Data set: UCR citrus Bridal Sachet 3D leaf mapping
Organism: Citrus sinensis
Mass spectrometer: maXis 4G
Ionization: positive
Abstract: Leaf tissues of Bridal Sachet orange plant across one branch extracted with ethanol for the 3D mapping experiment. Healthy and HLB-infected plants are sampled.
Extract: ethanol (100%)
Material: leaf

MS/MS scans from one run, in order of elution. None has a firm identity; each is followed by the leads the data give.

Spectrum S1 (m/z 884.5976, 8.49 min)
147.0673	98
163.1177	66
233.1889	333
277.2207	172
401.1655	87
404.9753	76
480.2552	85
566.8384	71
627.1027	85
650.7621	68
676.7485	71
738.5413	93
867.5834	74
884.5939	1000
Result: Precursor loses C6H10O4 to 738.5413.

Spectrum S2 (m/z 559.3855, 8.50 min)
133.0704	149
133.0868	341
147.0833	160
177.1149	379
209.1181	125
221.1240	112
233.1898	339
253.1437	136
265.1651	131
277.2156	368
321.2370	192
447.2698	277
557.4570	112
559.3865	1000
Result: Best ion formula, uncertain: C30H55O9+. This scan alone may not settle the call.

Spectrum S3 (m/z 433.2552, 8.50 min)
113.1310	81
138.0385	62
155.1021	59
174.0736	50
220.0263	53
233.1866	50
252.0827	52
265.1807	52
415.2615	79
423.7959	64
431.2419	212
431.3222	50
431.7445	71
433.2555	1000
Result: The ion is C23H38NaO6+. Another ion of the same compound would help confirm this.

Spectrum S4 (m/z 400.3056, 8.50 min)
121.0527	88
147.0763	67
163.1119	64 <C11H15O+>
183.0999	76 <C10H15O3+>
221.1402	88
267.8434	73
271.1526	1000 <C14H23O5+>
272.1578	252
273.1790	94
277.2157	119
367.4179	64
380.1537	100
383.2834	304
384.2847	222
Result: The ion is C22H42NO5+. This scan alone may not settle the call.

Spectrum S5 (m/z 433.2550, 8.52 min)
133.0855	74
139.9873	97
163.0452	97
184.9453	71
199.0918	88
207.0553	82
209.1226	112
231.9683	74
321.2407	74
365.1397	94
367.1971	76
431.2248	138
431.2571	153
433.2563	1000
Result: The ion is C23H38NaO6+. Another ion of the same compound would help confirm this.

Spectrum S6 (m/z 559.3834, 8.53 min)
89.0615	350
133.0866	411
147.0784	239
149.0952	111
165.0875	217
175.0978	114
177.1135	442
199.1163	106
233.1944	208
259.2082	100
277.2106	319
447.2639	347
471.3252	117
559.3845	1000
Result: Best ion formula, uncertain: C30H55O9+. This scan alone may not settle the call.

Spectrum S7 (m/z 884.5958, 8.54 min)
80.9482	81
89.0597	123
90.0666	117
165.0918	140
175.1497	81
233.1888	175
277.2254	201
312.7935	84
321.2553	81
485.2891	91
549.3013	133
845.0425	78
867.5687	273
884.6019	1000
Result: Precursor loses NH3 to 867.5687. Small ions: 89.0597 C4H9O2+.

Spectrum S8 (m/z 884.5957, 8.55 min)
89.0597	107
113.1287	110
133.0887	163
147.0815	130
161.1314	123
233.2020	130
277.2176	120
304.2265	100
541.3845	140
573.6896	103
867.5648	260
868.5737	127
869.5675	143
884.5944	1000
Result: Precursor loses NH3 to 867.5648. Small ions: 89.0597 C4H9O2+.

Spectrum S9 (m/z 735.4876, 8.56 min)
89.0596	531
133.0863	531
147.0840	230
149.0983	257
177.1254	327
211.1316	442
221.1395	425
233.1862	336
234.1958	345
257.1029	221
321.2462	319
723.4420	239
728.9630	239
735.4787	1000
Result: Best ion formula, uncertain: C38H71O13+. Much of the strong signal is not assigned to this ion.

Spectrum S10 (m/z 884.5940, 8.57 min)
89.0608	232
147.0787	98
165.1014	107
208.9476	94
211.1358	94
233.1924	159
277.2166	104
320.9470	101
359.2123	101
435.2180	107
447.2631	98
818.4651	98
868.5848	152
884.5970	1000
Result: Small ions: 89.0608 C4H9O2+.

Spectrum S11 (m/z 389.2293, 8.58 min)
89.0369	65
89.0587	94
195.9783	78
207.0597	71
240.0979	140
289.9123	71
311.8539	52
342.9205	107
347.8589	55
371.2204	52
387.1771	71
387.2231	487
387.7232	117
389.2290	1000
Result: Precursor loses H2O to 371.2204. Small ions: 89.0587 C4H9O2+.

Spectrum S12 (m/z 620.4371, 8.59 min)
89.0607	66 <C4H9O2+>
121.0650	23 <C8H9O+>
133.0861	66
147.0807	25 <C10H11O+>
165.0913	37 <C10H13O2+>
177.1117	28 <C8H17O4+>
221.1382	22 <C10H21O5+>
233.1879	44
234.1931	31
277.2147	60 <C18H29O2+>
603.4125	272 <C32H59O10+>
604.4178	108
605.4198	22
620.4376	1000 <C32H62NO10+ (precursor)>
Result: Tentatively Igepal CA, CC(C)(C)CC(C)(C)c1ccc(OCCOCCOCCOCCOCCOCCOCCOCCOCCO)cc1 (C32H58O10, [M+NH4]+).
Possible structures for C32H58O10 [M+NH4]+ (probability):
Igepal CA, CC(C)(C)CC(C)(C)c1ccc(OCCOCCOCCOCCOCCOCCOCCOCCOCCO)cc1: 0.58
CCCCCCCCc1ccc(OCCOCCOCCOCCOCCOCCOCCOCCOCCO)cc1: 0.13
none of these: 0.29

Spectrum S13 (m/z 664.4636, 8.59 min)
89.0607	133 <C4H9O2+>
133.0869	130
147.0787	24 <C10H11O+>
149.0947	24 <C10H13O+>
165.0928	38
177.1113	47 <C8H17O4+>
209.1120	23
233.1886	181
277.2159	154 <C18H29O2+>
535.3068	29 <C26H47O11+>
647.4345	197 <C34H63O11+>
648.4483	73
649.4366	43
664.4637	1000 <C34H66NO11+ (precursor)>
Result: Tentatively Oxtoxynol-10, CC(C)(C)CC(C)(C)c1ccc(OCCOCCOCCOCCOCCOCCOCCOCCOCCOCCO)cc1 (C34H62O11, [M+NH4]+).
Possible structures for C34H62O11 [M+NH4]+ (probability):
Oxtoxynol-10, CC(C)(C)CC(C)(C)c1ccc(OCCOCCOCCOCCOCCOCCOCCOCCOCCOCCO)cc1: 0.58
CCCCCCCCc1ccc(OCCOCCOCCOCCOCCOCCOCCOCCOCCOCCO)cc1: 0.10
CCCCCC(C)(C)c1ccc(OCCOCCOCCOCCOCCOCCOCCOCCOCCOCCO)cc1: 0.04
none of these: 0.28

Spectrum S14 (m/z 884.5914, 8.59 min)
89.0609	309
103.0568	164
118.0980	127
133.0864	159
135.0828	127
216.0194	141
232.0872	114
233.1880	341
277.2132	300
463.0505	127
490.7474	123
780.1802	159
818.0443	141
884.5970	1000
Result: Small ions: 118.0980 C4H12N3O+, 89.0609 C4H9O2+.

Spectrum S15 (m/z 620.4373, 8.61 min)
89.0598	53 <C4H9O2+>
133.0858	61
147.0800	26 <C10H11O+>
165.0919	18 <C10H13O2+>
177.1124	45 <C8H17O4+>
233.1892	63
277.2155	73 <C18H29O2+>
321.2447	29
491.2833	30 <C24H43O10+>
559.3897	18
603.4120	365 <C32H59O10+>
604.4156	99
605.4173	31
620.4376	1000 <C32H62NO10+ (precursor)>
Result: Tentatively Igepal CA, CC(C)(C)CC(C)(C)c1ccc(OCCOCCOCCOCCOCCOCCOCCOCCOCCO)cc1 (C32H58O10, [M+NH4]+). Likely class: Benzene and substituted derivatives.
Possible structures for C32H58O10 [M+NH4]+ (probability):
Igepal CA, CC(C)(C)CC(C)(C)c1ccc(OCCOCCOCCOCCOCCOCCOCCOCCOCCO)cc1: 0.58
CCCCCCCCc1ccc(OCCOCCOCCOCCOCCOCCOCCOCCOCCO)cc1: 0.13
none of these: 0.29
